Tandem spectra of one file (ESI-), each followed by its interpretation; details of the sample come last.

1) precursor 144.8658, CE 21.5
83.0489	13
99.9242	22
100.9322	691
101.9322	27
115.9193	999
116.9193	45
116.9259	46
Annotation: Reads as inorganic or metal-containing ion. The spectrum may be mixed. Elutes at 5.1 min.

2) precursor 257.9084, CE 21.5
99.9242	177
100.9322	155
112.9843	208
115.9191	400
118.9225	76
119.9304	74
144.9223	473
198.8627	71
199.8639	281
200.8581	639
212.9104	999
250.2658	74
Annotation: Reads as inorganic or metal-containing ion. Elutes at 5.1 min.

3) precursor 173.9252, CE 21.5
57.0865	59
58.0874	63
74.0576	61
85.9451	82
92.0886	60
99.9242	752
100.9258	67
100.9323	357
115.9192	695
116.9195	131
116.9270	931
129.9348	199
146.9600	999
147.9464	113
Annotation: Reads as inorganic or metal-containing ion. Elutes at 5.1 min.

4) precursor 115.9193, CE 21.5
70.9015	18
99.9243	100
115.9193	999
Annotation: Reads as inorganic or metal-containing ion. A better scan would help confirm this. Elutes at 5.1 min.

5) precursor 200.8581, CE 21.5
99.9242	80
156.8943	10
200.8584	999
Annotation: Reads as inorganic or metal-containing ion. A better scan would help confirm this. Elutes at 5.1 min.

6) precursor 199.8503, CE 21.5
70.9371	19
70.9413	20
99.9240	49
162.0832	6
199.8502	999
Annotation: Reads as inorganic or metal-containing ion. A better scan would help confirm this. Elutes at 5.1 min.

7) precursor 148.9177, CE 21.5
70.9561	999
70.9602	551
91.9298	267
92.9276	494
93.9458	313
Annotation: Reads as inorganic or metal-containing ion. Elutes at 5.1 min.

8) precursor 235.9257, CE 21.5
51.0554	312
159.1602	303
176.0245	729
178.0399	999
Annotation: Reads as inorganic or metal-containing ion. A better scan would help confirm this. Elutes at 5.1 min.

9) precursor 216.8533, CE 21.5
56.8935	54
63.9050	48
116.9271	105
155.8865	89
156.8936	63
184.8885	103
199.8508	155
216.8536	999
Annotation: Reads as inorganic or metal-containing ion. Elutes at 5.2 min.

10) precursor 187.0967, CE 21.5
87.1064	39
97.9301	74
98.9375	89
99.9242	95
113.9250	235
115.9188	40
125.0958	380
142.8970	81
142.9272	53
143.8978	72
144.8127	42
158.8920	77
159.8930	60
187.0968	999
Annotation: Reads as inorganic or metal-containing ion. A better scan would help confirm this. Elutes at 5.2 min.

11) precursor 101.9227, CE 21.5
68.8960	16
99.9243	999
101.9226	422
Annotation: Reads as inorganic or metal-containing ion. A better scan would help confirm this. The spectrum may be mixed. Elutes at 5.2 min.

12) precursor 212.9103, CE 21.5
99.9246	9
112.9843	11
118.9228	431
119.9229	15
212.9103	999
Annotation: Reads as inorganic or metal-containing ion. Elutes at 5.2 min.

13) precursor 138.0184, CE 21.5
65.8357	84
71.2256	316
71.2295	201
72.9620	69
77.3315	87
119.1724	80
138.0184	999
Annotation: Reads as inorganic or metal-containing ion. A better scan would help confirm this. Elutes at 5.2 min.

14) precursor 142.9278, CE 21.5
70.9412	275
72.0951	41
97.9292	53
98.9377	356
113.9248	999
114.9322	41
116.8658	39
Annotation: Reads as inorganic or metal-containing ion. Elutes at 5.2 min.

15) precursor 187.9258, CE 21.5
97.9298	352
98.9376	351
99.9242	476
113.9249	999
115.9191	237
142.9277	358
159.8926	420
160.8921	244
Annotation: Reads as inorganic or metal-containing ion. Elutes at 5.2 min.

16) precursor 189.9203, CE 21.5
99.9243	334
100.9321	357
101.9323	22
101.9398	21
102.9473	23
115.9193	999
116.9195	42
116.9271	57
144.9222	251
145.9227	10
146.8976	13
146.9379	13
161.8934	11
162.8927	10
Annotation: Reads as inorganic or metal-containing ion. Elutes at 5.2 min.

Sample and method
Source: Solanum lycopersicum
Mass spectrometer: Thermo Q Exactive Plus Orbitrap
Method: C30 reversed phase, negative mode
Extract: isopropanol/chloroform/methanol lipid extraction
Strain: Moneymaker
Treatment: control (no waterlogging)
Material: roots
Sample: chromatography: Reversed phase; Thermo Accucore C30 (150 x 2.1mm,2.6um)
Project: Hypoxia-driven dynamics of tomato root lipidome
